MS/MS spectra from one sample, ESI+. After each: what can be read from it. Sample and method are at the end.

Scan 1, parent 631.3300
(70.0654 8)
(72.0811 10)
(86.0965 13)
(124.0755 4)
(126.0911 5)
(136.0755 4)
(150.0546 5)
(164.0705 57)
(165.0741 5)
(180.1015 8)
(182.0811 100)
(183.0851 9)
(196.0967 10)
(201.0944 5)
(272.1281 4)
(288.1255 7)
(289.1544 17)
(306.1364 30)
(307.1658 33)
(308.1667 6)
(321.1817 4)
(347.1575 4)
By mass alone: 86.0965 C5H12N+, 72.0811 C4H10N+, 70.0654 C4H8N+. Retention 158 s.

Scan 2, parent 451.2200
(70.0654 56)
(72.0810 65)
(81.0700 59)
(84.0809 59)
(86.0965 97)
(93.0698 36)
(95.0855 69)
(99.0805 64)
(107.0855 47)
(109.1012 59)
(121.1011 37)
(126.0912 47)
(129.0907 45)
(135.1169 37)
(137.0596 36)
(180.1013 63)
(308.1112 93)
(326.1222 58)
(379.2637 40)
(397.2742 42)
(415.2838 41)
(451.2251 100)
By mass alone: 135.1169 C10H15+, 109.1012 C8H13+, 107.0855 C8H11+, 95.0855 C7H11+, 93.0698 C7H9+, 86.0965 C5H12N+, 84.0809 C5H10N+, 81.0700 C6H9+, 72.0810 C4H10N+, 70.0654 C4H8N+. Retention 160 s.

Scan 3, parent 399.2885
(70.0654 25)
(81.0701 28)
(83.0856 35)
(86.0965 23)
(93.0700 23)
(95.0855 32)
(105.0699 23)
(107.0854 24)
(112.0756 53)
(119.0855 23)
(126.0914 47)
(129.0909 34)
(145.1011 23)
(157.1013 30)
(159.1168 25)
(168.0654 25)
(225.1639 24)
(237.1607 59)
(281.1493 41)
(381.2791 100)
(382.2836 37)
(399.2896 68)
Mass differences fit H2O to 381.2791. By mass alone: 159.1168 C12H15+, 157.1013 C12H13+, 145.1011 C11H13+, 119.0855 C9H11+, 107.0854 C8H11+, 105.0699 C8H9+, 95.0855 C7H11+, 93.0700 C7H9+, 86.0965 C5H12N+, 83.0856 C6H11+, 81.0701 C6H9+, 70.0654 C4H8N+. Retention 162 s.

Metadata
Organism: Rattus norvegicus
MS platform: Q Exactive
Material: feces
Dataset: ONR RatStudy
